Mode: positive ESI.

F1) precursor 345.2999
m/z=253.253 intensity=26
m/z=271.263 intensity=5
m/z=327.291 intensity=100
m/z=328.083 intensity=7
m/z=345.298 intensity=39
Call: Tentatively the lipid MG 17:0 (C20H40O4, [M+H]+). A better scan would help confirm this. Confidence 0.53. RT 3.1 min.
Assigned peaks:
  345.298: C20H41O4+ precursor
  327.291: C20H39O3+ loss of H2O
  271.263: C17H35O2+ loss of C3H6O2
  253.253: C17H33O+ loss of C3H8O3

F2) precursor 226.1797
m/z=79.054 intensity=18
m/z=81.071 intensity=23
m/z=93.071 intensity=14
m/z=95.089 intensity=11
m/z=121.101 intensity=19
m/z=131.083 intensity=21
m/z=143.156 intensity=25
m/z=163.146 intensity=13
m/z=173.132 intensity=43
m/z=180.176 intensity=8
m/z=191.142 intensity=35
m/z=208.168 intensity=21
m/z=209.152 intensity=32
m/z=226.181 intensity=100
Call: Composition C13H24NO2+; not identified further. A better scan would help confirm this. RT 3.0 min.

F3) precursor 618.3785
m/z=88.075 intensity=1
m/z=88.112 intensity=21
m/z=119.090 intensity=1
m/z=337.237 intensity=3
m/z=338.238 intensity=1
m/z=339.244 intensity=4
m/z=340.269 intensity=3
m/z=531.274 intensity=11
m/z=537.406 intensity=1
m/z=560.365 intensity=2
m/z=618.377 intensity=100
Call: By mass alone: 88.112 C5H14N+, 88.075 C4H10NO+. RT 2.8 min.

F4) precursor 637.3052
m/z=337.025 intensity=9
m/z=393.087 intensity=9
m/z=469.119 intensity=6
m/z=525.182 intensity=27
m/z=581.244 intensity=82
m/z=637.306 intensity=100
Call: Best ion formula, uncertain: C33H51O8P2+. Another ion of the same compound would help confirm this. Confidence 0.76. RT 2.7 min.
Assigned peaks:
  637.306: C33H51O8P2+ precursor
  581.244: C29H43O8P2+ loss of C4H8
  525.182: C25H35O8P2+
  469.119: C21H27O8P2+
  393.087: C15H23O8P2+

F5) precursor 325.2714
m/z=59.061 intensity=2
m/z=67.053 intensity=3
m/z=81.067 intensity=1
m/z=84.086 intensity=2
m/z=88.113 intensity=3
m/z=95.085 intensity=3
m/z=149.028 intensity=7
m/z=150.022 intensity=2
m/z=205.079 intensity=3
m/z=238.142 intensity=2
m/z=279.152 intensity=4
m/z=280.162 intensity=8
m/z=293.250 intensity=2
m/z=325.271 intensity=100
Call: Composition C18H38NaO3+; not identified further. Another ion of the same compound would help confirm this. RT 2.9 min.

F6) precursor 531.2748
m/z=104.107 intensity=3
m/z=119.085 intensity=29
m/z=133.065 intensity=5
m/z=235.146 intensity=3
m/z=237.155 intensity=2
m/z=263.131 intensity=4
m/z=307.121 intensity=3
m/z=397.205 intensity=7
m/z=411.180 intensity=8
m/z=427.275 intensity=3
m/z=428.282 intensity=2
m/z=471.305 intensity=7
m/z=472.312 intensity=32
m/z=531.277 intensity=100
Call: By mass alone: 119.085 C9H11+, 104.107 C5H14NO+. RT 2.3 min.

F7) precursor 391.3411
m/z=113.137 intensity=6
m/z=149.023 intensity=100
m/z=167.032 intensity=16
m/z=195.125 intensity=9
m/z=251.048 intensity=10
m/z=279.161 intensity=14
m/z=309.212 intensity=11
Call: Best ion formula, uncertain: C22H47O5+. Another ion of the same compound would help confirm this. RT 2.6 min.

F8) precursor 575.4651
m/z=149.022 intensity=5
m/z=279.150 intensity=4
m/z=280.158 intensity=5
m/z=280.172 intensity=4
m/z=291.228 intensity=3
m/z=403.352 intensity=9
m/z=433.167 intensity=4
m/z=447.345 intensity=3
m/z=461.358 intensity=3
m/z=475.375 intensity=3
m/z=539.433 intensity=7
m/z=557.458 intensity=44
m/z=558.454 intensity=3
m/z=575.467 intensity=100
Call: Best ion formula, uncertain: C36H63O5+. This spectrum alone may not be enough to confirm it. Confidence 0.57. RT 2.9 min.
Assigned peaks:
  575.467: C36H63O5+ precursor
  557.458: C36H61O4+ loss of H2O
  475.375: C30H51O4+
  447.345: C28H47O4+
  149.022: C8H5O3+

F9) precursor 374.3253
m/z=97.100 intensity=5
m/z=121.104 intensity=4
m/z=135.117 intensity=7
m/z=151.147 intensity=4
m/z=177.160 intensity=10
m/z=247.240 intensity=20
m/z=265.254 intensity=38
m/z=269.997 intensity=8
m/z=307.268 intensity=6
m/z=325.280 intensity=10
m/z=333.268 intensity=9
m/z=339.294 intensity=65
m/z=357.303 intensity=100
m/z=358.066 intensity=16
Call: Composition C21H44NO4+; not identified further. A better scan would help confirm this. RT 3.0 min.

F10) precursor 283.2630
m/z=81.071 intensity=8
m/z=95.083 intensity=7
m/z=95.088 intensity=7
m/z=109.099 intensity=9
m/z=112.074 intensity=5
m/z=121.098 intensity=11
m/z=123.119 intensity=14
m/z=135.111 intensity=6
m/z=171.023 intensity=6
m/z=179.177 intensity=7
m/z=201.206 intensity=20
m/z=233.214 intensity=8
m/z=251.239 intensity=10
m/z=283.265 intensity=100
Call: By mass alone: 81.071 C6H9+. RT 2.3 min.

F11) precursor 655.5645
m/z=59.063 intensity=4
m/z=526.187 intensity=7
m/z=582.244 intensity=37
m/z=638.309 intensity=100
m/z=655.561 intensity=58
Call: Best ion formula, uncertain: C38H75N2O6+. Another ion of the same compound would help confirm this. Some main peaks are unassigned, so the spectrum may be mixed. RT 3.0 min.

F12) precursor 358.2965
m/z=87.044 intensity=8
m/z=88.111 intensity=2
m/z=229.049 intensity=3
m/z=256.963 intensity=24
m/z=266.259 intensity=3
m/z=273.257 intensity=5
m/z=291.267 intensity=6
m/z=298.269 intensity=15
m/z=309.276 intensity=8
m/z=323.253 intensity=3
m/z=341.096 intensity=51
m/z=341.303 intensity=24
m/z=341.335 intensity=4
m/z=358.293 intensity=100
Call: Best ion formula, uncertain: C20H40NO4+. This spectrum alone may not be enough to confirm it. RT 2.9 min.

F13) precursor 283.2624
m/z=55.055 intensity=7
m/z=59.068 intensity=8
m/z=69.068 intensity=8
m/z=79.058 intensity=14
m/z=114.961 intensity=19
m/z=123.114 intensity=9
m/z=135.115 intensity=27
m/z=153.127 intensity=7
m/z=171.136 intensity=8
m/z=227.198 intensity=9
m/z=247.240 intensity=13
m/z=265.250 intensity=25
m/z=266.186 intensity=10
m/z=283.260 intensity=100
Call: Precursor loses 2 H2O to 247.240. RT 3.1 min.

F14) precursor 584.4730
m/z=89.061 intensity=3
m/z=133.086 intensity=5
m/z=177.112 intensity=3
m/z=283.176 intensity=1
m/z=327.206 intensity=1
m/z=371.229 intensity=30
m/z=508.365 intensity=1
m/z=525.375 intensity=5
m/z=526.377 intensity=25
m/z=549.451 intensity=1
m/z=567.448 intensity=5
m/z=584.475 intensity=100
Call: C30H66NO9+; most likely C30H62O9 as [M+NH4]+. No structure assigned. A better scan would help confirm this. Confidence 0.74. RT 2.3 min.
Assigned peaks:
  584.475: C30H66NO9+ precursor
  567.448: C30H63O9+ loss of NH3
  371.229: C16H35O9+
  283.176: C12H27O7+
  177.112: C8H17O4+
  133.086: C6H13O3+
Possible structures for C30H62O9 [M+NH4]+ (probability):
  CCCCCCCCCCCCCCOCCOCCOCCOCCOCCOCCOCCOCCO 0.31
  CCCCCCCCCCCCC(C)OCCOCCOCCOCCOCCOCCOCCOCCO (in silico) 0.03
  none of these 0.66

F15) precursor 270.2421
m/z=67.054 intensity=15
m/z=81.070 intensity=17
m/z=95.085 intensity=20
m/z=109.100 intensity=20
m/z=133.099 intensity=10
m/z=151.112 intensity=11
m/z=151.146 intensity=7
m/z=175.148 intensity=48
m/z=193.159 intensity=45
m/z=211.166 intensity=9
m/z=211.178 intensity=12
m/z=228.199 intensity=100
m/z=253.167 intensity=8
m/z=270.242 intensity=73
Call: By mass alone: 95.085 C7H11+, 81.070 C6H9+, 67.054 C5H7+. RT 3.0 min.

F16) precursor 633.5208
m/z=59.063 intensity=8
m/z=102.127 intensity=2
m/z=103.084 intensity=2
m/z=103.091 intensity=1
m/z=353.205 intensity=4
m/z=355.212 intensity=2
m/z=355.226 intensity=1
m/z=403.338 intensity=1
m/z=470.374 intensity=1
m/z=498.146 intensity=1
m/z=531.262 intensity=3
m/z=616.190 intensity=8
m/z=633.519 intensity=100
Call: Best ion formula, uncertain: C38H69N2O5+. Another ion of the same compound would help confirm this. RT 2.8 min.

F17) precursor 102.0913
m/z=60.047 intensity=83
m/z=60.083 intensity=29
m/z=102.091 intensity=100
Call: Best ion formula, uncertain: C5H12NO+. RT 2.9 min.

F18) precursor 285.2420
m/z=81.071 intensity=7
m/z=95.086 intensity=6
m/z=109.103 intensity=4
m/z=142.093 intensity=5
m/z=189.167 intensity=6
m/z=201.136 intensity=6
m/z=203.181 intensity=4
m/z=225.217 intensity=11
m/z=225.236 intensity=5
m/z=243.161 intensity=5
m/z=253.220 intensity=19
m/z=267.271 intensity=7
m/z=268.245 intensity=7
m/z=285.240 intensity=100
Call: By mass alone: 95.086 C7H11+. RT 2.2 min.

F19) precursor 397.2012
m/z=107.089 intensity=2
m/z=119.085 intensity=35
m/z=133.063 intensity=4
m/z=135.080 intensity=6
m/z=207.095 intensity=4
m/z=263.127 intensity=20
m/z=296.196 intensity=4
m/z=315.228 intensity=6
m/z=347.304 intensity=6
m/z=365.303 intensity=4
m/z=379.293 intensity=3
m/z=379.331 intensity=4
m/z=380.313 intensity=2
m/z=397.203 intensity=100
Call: Best ion formula, uncertain: C24H29O5+. Confidence 0.79. RT 2.8 min.
Assigned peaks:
  397.203: C24H29O5+ precursor
  263.127: C15H19O4+
  135.080: C9H11O+
  119.085: C9H11+
Possible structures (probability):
  Dimethyldibenzylidene sorbitol, Cc1ccc(C2OC3COC(c4ccc(C)c(C)c4)OC3C(C(O)CO)O2)cc1C as [M+H-H2O]+ 0.09
  Cc1ccc(C2OC(C=CO)C3OC(c4ccc(C)c(C)c4)OCC3O2)cc1C as [M+H]+ (in silico) 0.04
  none of these 0.87

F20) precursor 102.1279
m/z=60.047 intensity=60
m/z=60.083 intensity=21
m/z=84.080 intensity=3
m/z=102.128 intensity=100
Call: Best ion formula, uncertain: C6H16N+. RT 3.1 min.

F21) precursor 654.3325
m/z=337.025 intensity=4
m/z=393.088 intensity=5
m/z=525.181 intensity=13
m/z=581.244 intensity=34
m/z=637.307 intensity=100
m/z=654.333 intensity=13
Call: [M+NH4]+ of C33H50O8P2; best candidate, uncertain: CC(C)(C)c1ccc(OP2(=O)OCC3(CO2)COP(=O)(Oc2ccc(C(C)(C)C)cc2C(C)(C)C)OC3)c(C(C)(C)C)c1. Confidence 0.63. RT 2.7 min.
Assigned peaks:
  654.333: C33H54NO8P2+ precursor
  637.307: C33H51O8P2+ loss of NH3
  581.244: C29H43O8P2+ loss of C4H11N
  525.181: C25H35O8P2+
  393.088: C15H23O8P2+
Possible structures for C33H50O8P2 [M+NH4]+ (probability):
  CC(C)(C)c1ccc(OP2(=O)OCC3(CO2)COP(=O)(Oc2ccc(C(C)(C)C)cc2C(C)(C)C)OC3)c(C(C)(C)C)c1 0.63
  none of these 0.37

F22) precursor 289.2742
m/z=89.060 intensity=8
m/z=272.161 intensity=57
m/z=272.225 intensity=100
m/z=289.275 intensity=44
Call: Composition C17H37O3+; not identified further. A better scan would help confirm this. RT 2.3 min.

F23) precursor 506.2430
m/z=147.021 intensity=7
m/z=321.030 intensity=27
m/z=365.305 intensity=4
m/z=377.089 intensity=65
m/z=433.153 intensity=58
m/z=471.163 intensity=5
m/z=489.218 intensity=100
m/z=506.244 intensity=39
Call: C23H42NO7P2+; most likely C23H38O7P2 as [M+NH4]+. No structure assigned. Confidence 0.81. RT 2.2 min.
Assigned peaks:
  506.244: C23H42NO7P2+ precursor
  489.218: C23H39O7P2+ loss of NH3
  433.153: C19H31O7P2+ loss of C4H11N
  321.030: C11H15O7P2+
  147.021: C5H8O3P+
Possible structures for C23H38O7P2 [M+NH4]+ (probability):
  CC(C)(C)c1cc(C(C)(C)C)c(OP2OCC3(CO2)COP(=O)(O)OC3)c(C(C)(C)C)c1 (in silico) 0.18
  none of these 0.82

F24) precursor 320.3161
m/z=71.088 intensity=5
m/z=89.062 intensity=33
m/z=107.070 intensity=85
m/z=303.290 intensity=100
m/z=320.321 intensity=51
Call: Precursor loses NH3 to 303.290. By mass alone: 107.070 C4H11O3+. RT 2.8 min.

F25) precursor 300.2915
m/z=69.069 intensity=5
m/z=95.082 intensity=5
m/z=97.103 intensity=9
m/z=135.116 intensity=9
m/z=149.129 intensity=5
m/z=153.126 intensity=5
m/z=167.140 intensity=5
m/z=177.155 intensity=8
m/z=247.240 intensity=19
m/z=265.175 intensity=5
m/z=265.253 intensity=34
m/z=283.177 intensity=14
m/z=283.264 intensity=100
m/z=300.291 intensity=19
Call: Best ion formula, uncertain: C18H38NO2+. Another ion of the same compound would help confirm this. Confidence 0.74. RT 3.1 min.
Assigned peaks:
  300.291: C18H38NO2+ precursor
  283.264: C18H35O2+ loss of NH3
  265.253: C18H33O+ loss of H2O + NH3
  153.126: C10H17O+
  135.116: C10H15+

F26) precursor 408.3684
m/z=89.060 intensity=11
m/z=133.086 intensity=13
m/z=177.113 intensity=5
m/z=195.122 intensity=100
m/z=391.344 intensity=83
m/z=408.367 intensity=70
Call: [M+NH4]+ of C22H46O5; a weak lead is 2-[2-[2-(2-tetradecoxyethoxy)ethoxy]ethoxy]ethanol, CCCCCCCCCCCCCCOCCOCCOCCOCCO or something close to it. Confidence 0.51. RT 2.6 min.
Assigned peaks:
  408.367: C22H50NO5+ precursor
  195.122: C8H19O5+
Possible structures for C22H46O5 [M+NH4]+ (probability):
  2-[2-[2-(2-tetradecoxyethoxy)ethoxy]ethoxy]ethanol, CCCCCCCCCCCCCCOCCOCCOCCOCCO 0.51
  none of these 0.49

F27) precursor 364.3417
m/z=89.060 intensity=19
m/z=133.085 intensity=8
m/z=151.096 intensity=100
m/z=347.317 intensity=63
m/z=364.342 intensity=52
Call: [M+NH4]+ of C20H42O4; probably 2-[2-(2-tetradecoxyethoxy)ethoxy]ethanol, CCCCCCCCCCCCCCOCCOCCOCCO or a near isomer. Class: Organooxygen compounds. Confidence 0.72. RT 2.8 min.
Assigned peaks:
  364.342: C20H46NO4+ precursor
  347.317: C20H43O4+ loss of NH3
  151.096: C6H15O4+
Possible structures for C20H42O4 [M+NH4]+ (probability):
  2-[2-(2-tetradecoxyethoxy)ethoxy]ethanol, CCCCCCCCCCCCCCOCCOCCOCCO 0.72
  none of these 0.28

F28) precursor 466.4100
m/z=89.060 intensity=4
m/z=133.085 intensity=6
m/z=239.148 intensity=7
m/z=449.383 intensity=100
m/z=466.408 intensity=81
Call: [M+NH4]+ of C25H52O6; a weak lead is CCCCCCCCCCCCCCCOCCOCCOCCOCCOCCO or something close to it. Confidence 0.58. RT 3.1 min.
Assigned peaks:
  466.408: C25H56NO6+ precursor
  449.383: C25H53O6+ loss of NH3
  239.148: C10H23O6+
Possible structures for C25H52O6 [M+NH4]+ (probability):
  CCCCCCCCCCCCCCCOCCOCCOCCOCCOCCO 0.58
  none of these 0.42

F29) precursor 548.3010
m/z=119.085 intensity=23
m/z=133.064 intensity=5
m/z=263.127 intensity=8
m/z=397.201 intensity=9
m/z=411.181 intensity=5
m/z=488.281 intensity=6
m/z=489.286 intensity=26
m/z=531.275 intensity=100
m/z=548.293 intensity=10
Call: Best ion formula, uncertain: C33H42NO6+. A better scan would help confirm this. Confidence 0.77. RT 2.3 min.
Assigned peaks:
  531.275: C33H39O6+ loss of NH3
  489.286: C31H39NO4+•
  488.281: C31H38NO4+ loss of C2H4O2
  411.181: C24H27O6+
  397.201: C24H29O5+
  263.127: C15H19O4+
  133.064: C9H9O+
  119.085: C9H11+

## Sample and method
Run type: pooled QC
Method: positive mode QTOF lipidomics
Project: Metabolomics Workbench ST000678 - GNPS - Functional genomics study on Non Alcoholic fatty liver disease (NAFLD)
